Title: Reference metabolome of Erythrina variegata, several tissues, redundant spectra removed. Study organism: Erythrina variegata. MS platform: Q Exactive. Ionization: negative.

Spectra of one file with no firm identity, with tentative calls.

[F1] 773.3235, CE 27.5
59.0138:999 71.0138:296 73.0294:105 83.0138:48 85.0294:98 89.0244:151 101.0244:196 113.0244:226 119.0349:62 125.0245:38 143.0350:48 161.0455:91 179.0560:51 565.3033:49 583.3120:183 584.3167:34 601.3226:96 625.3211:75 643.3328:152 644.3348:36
Ion C36H53O18-, likely [M+HCOO]- of C35H52O16; structure open. Class: Steroids and steroid derivatives.
Annotated peaks: 59.0138: C2H3O2-; 71.0138: C3H3O2-; 73.0294: C3H5O2-; 83.0138: C4H3O2-; 85.0294: C4H5O2-; 89.0244: C3H5O3-; 101.0244: C4H5O3-; 113.0244: C5H5O3-; 119.0349: C4H7O4-; 143.0350: C6H7O4-; 161.0455: C6H9O5-; 179.0560: C6H11O6-; 565.3033: C30H45O10-; 583.3120: C30H47O11-; 601.3226: C30H49O12-; 643.3328: C32H51O13-

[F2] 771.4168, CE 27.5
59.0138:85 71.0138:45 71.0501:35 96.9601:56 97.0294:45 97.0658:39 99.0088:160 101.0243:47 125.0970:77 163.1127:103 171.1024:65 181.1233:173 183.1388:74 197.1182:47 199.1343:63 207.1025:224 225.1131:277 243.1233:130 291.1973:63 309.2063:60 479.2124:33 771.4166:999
Tentatively the lipid MGDG 30:5;O5 (C39H64O15, [M-H]-).
Annotated peaks: 59.0138: C2H3O2-; 71.0138: C3H3O2-; 71.0501: C4H7O-; 97.0294: C5H5O2-; 97.0658: C6H9O-; 99.0088: C4H3O3-; 101.0243: C4H5O3-; 125.0970: C8H13O-; 163.1127: C11H15O-; 171.1024: C9H15O3-; 181.1233: C11H17O2-; 183.1388: C11H19O2-; 197.1182: C11H17O3-; 199.1343: C11H19O3-; 207.1025: C12H15O3-; 225.1131: C12H17O4-; 243.1233: C12H19O5-; 291.1973: C18H27O3-; 309.2063: C18H29O4-; 479.2124: C21H35O12-; 771.4166: precursor

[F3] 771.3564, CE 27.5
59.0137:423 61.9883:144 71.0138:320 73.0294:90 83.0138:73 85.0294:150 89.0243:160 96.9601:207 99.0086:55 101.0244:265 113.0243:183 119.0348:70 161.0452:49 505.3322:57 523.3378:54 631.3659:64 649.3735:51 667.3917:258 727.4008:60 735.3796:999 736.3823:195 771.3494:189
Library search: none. Formula: undetermined. Mass differences fit HCl to 735.3796. Low-mass fragments fit 113.0243 C5H5O3-, 101.0244 C4H5O3-, 99.0086 C4H3O3-, 89.0243 C3H5O3-, 85.0294 C4H5O2-, 83.0138 C4H3O2-, 73.0294 C3H5O2-, 71.0138 C3H3O2-, 59.0137 C2H3O2-. Commonly read as 113.0243 (hexuronic acid or hexose fragment), 89.0243 (lactate), though other structures fit.

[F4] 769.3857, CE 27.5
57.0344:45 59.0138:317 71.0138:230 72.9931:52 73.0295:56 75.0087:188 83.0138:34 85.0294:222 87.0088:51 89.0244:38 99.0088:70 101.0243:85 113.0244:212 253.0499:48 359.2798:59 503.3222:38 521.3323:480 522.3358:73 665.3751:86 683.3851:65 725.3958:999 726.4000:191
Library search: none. Formula: undetermined. Mass differences fit CO2 to 725.3958. Low-mass fragments fit 113.0244 C5H5O3-, 101.0243 C4H5O3-, 99.0088 C4H3O3-, 87.0088 C3H3O3-, 85.0294 C4H5O2-, 75.0087 C2H3O3-, 73.0295 C3H5O2-, 72.9931 C2HO3-, 71.0138 C3H3O2-, 59.0138 C2H3O2-. Commonly read as 113.0244 (hexuronic acid or hexose fragment), though other structures fit.

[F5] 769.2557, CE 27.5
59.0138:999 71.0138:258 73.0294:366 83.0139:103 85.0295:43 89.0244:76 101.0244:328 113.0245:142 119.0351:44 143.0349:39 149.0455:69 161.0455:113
Best ion formula, uncertain: C35H45O19-.
Annotated peaks: 59.0138: C2H3O2-; 71.0138: C3H3O2-; 73.0294: C3H5O2-; 83.0139: C4H3O2-; 85.0295: C4H5O2-; 89.0244: C3H5O3-; 101.0244: C4H5O3-; 113.0245: C5H5O3-; 119.0351: C4H7O4-; 149.0455: C5H9O5-; 161.0455: C6H9O5-

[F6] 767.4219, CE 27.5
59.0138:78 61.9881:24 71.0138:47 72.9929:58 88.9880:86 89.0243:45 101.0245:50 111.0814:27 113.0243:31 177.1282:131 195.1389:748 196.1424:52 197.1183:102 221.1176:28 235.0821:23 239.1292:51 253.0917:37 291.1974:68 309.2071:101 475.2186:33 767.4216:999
Best ion formula, uncertain: C40H63O14-.
Annotated peaks: 59.0138: C2H3O2-; 71.0138: C3H3O2-; 72.9929: C2HO3-; 88.9880: C2HO4-; 89.0243: C3H5O3-; 101.0245: C4H5O3-; 113.0243: C5H5O3-; 177.1282: C12H17O-; 195.1389: C12H19O2-; 197.1183: C11H17O3-; 239.1292: C13H19O4-; 291.1974: C18H27O3-; 309.2071: C18H29O4-; 475.2186: C22H35O11-; 767.4216: precursor

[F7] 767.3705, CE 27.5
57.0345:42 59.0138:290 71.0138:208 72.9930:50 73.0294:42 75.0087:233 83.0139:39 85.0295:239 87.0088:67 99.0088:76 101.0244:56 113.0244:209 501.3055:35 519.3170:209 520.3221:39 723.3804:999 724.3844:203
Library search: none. Formula: undetermined. Mass differences fit CO2 to 723.3804. Low-mass fragments fit 113.0244 C5H5O3-, 101.0244 C4H5O3-, 99.0088 C4H3O3-, 87.0088 C3H3O3-, 85.0295 C4H5O2-, 75.0087 C2H3O3-, 71.0138 C3H3O2-, 59.0138 C2H3O2-. Commonly read as 113.0244 (hexuronic acid or hexose fragment), though other structures fit.

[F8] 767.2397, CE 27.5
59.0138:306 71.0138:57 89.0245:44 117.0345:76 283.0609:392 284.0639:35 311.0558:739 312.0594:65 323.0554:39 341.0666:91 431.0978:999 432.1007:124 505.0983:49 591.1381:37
Best ion formula, uncertain: C35H43O19-.
Annotated peaks: 59.0138: C2H3O2-; 71.0138: C3H3O2-; 89.0245: C3H5O3-; 117.0345: C8H5O-; 283.0609: C16H11O5-; 311.0558: C17H11O6-; 341.0666: C18H13O7-; 431.0978: C21H19O10-; 505.0983: C23H21O13-
